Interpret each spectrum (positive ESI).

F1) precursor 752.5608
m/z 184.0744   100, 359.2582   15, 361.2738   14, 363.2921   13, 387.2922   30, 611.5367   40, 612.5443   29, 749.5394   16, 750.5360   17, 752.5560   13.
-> Tentative composition C43H79NO7P+. A better scan would help confirm this. (p = 0.79). RT = 9.8 min.
Peak assignments: 184.0744 C5H15NO4P+; 359.2582 C23H35O3+; 361.2738 C23H37O3+; 752.5560 C43H79NO7P+ (precursor)

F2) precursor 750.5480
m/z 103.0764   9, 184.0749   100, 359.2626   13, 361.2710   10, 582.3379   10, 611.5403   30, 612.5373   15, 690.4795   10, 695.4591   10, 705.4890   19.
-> Tentative composition C43H77NO7P+. RT = 9.8 min

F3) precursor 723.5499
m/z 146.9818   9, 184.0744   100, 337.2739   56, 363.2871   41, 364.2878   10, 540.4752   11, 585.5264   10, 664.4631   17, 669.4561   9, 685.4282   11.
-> Tentatively the lipid SM 36:5;O2 (C41H75N2O6P, [M+H]+). (p = 0.61). RT = 9.9 min.
Peak assignments: 184.0744 C5H15NO4P+; 337.2739 C21H37O3+

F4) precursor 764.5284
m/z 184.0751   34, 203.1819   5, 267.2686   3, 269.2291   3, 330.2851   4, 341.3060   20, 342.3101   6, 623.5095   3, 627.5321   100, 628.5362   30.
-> Tentative composition C43H75NO8P+. A better scan would help confirm this. RT = 9.9 min

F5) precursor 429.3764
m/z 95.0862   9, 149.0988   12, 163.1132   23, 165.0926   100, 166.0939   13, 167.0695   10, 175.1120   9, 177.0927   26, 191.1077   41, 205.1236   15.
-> The ion is C29H49O2+. A better scan would help confirm this. RT = 10.0 min

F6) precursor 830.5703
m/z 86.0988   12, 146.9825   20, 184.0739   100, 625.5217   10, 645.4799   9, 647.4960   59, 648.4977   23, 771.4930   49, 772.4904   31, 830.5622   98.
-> Precursor loses C3H9N to 771.4930. Formula: undetermined. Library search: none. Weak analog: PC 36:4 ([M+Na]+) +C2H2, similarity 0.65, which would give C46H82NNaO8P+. RT = 10.0 min

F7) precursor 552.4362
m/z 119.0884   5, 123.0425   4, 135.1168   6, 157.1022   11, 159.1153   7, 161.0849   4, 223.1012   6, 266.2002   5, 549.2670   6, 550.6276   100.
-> Small ions: 157.1022 C12H13+, 135.1168 C10H15+. Formula: undetermined. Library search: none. RT = 10.3 min

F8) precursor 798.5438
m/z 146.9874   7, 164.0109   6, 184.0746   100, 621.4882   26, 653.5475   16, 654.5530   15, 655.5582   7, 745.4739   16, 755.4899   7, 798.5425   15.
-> Tentative composition C45H78NNaO7P+. This ion alone may not settle the call. (p = 0.54). RT = 10.3 min.
Peak assignments: 653.5475 C41H74NaO4+ loss of C4H4NO3P; 798.5425 C45H78NNaO7P+ (precursor)

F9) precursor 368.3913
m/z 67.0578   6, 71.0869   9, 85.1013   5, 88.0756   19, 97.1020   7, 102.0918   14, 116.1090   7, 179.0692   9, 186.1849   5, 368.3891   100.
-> C24H50NO+; most likely C24H49NO as [M+H]+. No structure assigned. (p = 0.87). RT = 10.4 min.
Peak assignments: 85.1013 C6H13+; 88.0756 C4H10NO+; 97.1020 C7H13+; 102.0918 C5H12NO+; 186.1849 C11H24NO+ loss of C13H26; 368.3891 C24H50NO+ (precursor)
Ranked candidates for C24H49NO [M+H]+: 0.29 tetracosanamide, CCCCCCCCCCCCCCCCCCCCCCCC(N)=O; 0.09 4-icosylmorpholine, CCCCCCCCCCCCCCCCCCCCN1CCOCC1; 0.04 N-docosylacetamide, CCCCCCCCCCCCCCCCCCCCCCNC(C)=O; 0.03 N-tridecylundecanamide, CCCCCCCCCCCCCNC(=O)CCCCCCCCCC; 0.55 other

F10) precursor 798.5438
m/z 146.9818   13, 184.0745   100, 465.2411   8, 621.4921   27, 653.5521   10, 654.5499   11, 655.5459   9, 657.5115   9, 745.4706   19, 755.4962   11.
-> Tentative composition C45H78NNaO7P+. This ion alone may not settle the call. (p = 0.61). RT = 10.4 min.
Peak assignments: 146.9818 C2H5NaO4P+; 755.4962 C43H73NaO7P+ loss of C2H5N

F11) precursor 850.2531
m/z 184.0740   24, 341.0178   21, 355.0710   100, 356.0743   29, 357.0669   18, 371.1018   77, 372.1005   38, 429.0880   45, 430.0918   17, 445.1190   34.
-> Reads as siloxane background ion. A better scan would help confirm this. (p = 0.93). RT = 10.4 min

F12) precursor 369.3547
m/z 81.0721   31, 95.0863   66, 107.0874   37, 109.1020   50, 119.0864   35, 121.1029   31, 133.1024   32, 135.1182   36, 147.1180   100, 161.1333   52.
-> The ion is C27H45+. A better scan would help confirm this. (p = 0.98). RT = 10.5 min.
Peak assignments: 95.0863 C7H11+; 109.1020 C8H13+; 119.0864 C9H11+; 133.1024 C10H13+; 147.1180 C11H15+; 161.1333 C12H17+

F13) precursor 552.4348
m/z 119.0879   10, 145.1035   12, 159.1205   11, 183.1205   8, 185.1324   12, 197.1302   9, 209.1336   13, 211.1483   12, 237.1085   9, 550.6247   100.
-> Formula: undetermined. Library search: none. RT = 10.6 min

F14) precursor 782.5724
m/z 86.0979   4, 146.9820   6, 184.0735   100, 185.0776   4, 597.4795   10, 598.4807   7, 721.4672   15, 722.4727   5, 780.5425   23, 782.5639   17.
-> Tentative composition C44H81NO8P+. Class: Glycerophospholipids. (p = 0.70). RT = 11.1 min.
Peak assignments: 184.0735 C5H15NO4P+; 598.4807 C31H69NO7P+ loss of C13H12O; 782.5639 C44H81NO8P+ (precursor)

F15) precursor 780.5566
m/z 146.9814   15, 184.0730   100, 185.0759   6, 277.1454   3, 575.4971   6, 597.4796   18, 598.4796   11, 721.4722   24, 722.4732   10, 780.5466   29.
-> Tentative composition C42H80NNaO8P+. Class: Glycerophospholipids. (p = 0.62). RT = 11.2 min.
Peak assignments: 146.9814 C2H5NaO4P+; 780.5466 C42H80NNaO8P+ (precursor)

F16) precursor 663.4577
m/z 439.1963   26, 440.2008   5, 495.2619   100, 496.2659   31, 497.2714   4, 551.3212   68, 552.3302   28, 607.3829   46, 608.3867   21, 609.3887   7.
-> Tentative composition C42H64O4P+. A better scan would help confirm this. Some main peaks are unassigned, so the spectrum may be mixed. RT = 11.3 min

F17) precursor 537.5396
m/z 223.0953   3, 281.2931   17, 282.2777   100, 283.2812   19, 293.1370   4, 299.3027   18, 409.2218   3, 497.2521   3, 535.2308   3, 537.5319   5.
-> The ion is C34H69N2O2+. A better scan would help confirm this. RT = 11.4 min

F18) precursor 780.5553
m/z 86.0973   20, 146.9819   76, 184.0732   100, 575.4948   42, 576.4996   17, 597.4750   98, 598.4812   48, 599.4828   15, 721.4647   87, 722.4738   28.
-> Tentative composition C42H80NNaO8P+. This spectrum alone may not be enough to confirm it. (p = 0.68). RT = 11.7 min.
Peak assignments: 86.0973 C5H12N+; 146.9819 C2H5NaO4P+; 722.4738 C38H70NNaO8P+ loss of C4H10

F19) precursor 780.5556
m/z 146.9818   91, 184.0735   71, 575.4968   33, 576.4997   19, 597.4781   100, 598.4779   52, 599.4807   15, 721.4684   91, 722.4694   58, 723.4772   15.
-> Tentatively the lipid PC 34:2 (C42H80NO8P, [M+Na]+). (p = 0.56). RT = 11.7 min.
Peak assignments: 146.9818 C2H5NaO4P+

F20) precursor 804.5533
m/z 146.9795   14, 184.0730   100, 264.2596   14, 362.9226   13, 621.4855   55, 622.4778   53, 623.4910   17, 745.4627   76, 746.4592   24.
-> Likely the lipid PC 38:7 (C46H78NO8P, [M+H]+). A better scan would help confirm this. (p = 0.80). RT = 11.7 min.
Peak assignments: 184.0730 C5H15NO4P+; 621.4855 C34H70O7P+ loss of C12H9NO

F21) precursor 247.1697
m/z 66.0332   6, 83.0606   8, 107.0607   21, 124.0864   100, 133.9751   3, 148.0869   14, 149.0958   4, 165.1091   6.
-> Tentative composition C12H19N6+. (p = 0.74). RT = 11.9 min.
Peak assignments: 66.0332 C4H4N+ loss of C8H15N5; 83.0606 C4H7N2+ loss of C8H12N4; 107.0607 C6H7N2+ loss of C6H12N4; 124.0864 C6H10N3+ loss of C6H9N3; 148.0869 C8H10N3+ loss of C4H9N3

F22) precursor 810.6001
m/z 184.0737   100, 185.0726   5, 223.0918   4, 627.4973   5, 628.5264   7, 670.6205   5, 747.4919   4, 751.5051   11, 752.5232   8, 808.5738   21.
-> The ion is C44H86NNaO8P+. A better scan would help confirm this. (p = 0.93). RT = 12.0 min.
Peak assignments: 628.5264 C38H71NNaO4+ loss of C6H15O4P; 752.5232 C40H76NNaO8P+ loss of C4H10

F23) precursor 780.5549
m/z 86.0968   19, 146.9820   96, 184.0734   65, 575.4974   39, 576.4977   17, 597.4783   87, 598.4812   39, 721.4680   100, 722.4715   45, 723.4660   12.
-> Tentative composition C42H80NNaO8P+. This spectrum alone may not be enough to confirm it. (p = 0.55). RT = 12.0 min.
Peak assignments: 86.0968 C5H12N+; 146.9820 C2H5NaO4P+

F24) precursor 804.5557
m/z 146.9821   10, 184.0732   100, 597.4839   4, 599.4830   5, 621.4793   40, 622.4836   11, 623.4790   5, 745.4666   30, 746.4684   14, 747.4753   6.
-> C46H79NO8P+; most likely C46H78NO8P as [M+H]+. No structure assigned. Class: Glycerophospholipids. A better scan would help confirm this. (p = 0.77). RT = 12.1 min.
Peak assignments: 184.0732 C5H15NO4P+; 599.4830 C35H68O5P+; 623.4790 C37H68O5P+ loss of C9H11NO3

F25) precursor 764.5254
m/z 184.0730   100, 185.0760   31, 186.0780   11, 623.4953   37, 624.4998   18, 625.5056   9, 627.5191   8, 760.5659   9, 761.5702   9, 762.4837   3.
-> Likely the lipid PE 38:6 (C43H74NO8P, [M+H]+). (p = 0.88). RT = 12.1 min.
Peak assignments: 184.0730 C5H15NO4P+

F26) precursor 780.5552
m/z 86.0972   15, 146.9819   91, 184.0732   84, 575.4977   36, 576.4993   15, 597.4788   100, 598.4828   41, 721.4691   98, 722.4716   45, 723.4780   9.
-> Tentatively the lipid PC 34:2 (C42H80NO8P, [M+Na]+). (p = 0.59). RT = 12.1 min.
Peak assignments: 86.0972 C5H12N+; 146.9819 C2H5NaO4P+

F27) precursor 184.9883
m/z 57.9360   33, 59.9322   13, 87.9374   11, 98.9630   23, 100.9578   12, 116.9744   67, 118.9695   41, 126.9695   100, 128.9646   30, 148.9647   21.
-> Reads as inorganic or metal-containing ion. (p = 0.80). RT = 12.2 min

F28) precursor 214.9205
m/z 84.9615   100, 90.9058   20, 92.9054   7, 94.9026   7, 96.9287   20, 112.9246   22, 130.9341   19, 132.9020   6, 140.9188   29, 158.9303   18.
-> Reads as inorganic or metal-containing ion. (p = 0.80). RT = 12.3 min

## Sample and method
Organism or sample type: Homo sapiens
Mass spectrometer: maXis
Preparation in this study: Stool extracted overnight at 4 C in 70% methanol with sulfamethoxazole standard, diluted 1:4; Kinetex C18 UPLC, Bruker maxis qTOF, positive mode, data-dependent MS2.
Clinical group: inflammatory bowel disease
Material: blood serum
Study: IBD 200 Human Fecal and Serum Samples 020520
